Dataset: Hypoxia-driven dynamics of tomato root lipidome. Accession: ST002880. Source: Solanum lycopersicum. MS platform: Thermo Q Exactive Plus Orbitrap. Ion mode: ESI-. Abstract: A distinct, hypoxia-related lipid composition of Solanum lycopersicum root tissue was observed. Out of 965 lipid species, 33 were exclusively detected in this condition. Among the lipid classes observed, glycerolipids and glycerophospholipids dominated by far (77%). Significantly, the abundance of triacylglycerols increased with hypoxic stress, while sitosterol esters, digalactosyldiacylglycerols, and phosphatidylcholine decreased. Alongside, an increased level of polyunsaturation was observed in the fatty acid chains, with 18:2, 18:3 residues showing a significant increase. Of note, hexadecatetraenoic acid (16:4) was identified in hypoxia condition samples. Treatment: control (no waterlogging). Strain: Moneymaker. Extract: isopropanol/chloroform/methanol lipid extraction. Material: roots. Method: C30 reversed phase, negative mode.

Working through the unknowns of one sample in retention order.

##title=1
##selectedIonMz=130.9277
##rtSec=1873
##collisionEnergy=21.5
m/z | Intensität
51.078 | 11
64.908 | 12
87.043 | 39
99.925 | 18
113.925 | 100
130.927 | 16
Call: Reads as inorganic or metal-containing ion. Estimated probability 0.80. The spectrum may be mixed.

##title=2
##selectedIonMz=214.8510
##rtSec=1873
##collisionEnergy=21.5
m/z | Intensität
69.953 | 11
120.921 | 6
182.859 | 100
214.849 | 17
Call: Reads as inorganic or metal-containing ion. Estimated probability 0.80. The spectrum may be mixed.

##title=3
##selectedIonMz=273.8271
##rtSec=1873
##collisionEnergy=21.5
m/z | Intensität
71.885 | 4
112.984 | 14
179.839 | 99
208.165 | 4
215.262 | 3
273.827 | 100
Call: Reads as inorganic or metal-containing ion. Estimated probability 0.65.

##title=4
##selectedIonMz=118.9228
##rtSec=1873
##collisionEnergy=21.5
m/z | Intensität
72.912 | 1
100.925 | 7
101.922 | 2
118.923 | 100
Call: Reads as inorganic or metal-containing ion. A better scan would help confirm this. Estimated probability 0.78. The spectrum may be mixed.

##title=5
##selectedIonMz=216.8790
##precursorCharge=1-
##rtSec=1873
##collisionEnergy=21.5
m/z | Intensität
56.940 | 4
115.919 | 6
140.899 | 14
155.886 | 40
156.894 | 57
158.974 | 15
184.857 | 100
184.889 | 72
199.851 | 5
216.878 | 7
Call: Reads as inorganic or metal-containing ion. Estimated probability 0.80.

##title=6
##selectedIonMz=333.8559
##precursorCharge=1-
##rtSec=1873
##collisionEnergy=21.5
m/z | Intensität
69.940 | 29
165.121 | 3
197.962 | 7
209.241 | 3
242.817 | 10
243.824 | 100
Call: Reads as inorganic or metal-containing ion. A better scan would help confirm this. Estimated probability 0.78.

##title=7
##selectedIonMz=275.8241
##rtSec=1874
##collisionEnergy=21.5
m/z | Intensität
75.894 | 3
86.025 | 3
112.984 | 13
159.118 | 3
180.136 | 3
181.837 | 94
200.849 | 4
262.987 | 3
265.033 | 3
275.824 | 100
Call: Reads as inorganic or metal-containing ion. A better scan would help confirm this. Estimated probability 0.78.

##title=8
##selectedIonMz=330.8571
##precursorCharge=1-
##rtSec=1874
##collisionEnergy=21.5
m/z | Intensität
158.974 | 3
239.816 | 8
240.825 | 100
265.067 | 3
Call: Reads as inorganic or metal-containing ion. A better scan would help confirm this. Estimated probability 0.78.
